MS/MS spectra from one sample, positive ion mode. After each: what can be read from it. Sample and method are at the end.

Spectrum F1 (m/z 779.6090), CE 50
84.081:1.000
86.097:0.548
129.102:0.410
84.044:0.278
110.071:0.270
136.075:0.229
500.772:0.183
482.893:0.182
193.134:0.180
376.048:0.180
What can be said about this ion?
Low-mass fragments fit 129.102 C6H13N2O+, 110.071 C5H8N3+, 86.097 C5H12N+, 84.081 C5H10N+, 84.044 C4H6NO+. The spectrum may be mixed. RT = 1046 s

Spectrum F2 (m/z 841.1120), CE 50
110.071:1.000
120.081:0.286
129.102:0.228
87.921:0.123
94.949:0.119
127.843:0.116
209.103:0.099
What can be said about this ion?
Low-mass fragments fit 129.102 C6H13N2O+, 110.071 C5H8N3+. The spectrum may be mixed. RT = 1057 s

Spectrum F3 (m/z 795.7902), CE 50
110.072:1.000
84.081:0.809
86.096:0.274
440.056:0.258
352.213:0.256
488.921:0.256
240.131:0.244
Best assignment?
Low-mass fragments fit 110.072 C5H8N3+, 86.096 C5H12N+, 84.081 C5H10N+. The spectrum may be mixed. RT = 1044 s

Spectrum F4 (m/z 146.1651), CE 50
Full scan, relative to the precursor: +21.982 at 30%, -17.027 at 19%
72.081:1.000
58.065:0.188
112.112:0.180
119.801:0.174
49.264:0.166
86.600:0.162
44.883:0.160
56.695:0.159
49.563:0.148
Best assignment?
Likely spermidine, NCCCCNCCCN or a close isomer (C7H19N3, [M+H]+). Class: Organonitrogen compounds. Confidence 0.84. RT = 1055 s.
Possible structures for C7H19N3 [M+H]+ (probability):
45% spermidine, NCCCCNCCCN
55% other

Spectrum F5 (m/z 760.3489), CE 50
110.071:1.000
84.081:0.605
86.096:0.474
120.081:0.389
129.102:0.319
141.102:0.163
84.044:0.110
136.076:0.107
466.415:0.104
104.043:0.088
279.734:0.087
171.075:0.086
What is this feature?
Low-mass fragments fit 129.102 C6H13N2O+, 120.081 C8H10N+, 110.071 C5H8N3+, 86.096 C5H12N+, 84.081 C5H10N+. RT = 1043 s

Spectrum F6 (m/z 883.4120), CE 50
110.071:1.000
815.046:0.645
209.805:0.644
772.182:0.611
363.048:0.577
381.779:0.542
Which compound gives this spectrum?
Ion formula probably C49H55N8O8+. Some main peaks are unassigned, so the spectrum may be mixed. RT = 1051 s

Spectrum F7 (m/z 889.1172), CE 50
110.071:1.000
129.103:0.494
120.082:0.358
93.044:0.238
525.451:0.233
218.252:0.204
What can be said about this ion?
Low-mass fragments fit 129.103 C6H13N2O+, 110.071 C5H8N3+. The spectrum may be mixed. RT = 1046 s

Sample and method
MS platform: Thermo Orbitrap Exploris 240
Run type: pooled QC
Sample: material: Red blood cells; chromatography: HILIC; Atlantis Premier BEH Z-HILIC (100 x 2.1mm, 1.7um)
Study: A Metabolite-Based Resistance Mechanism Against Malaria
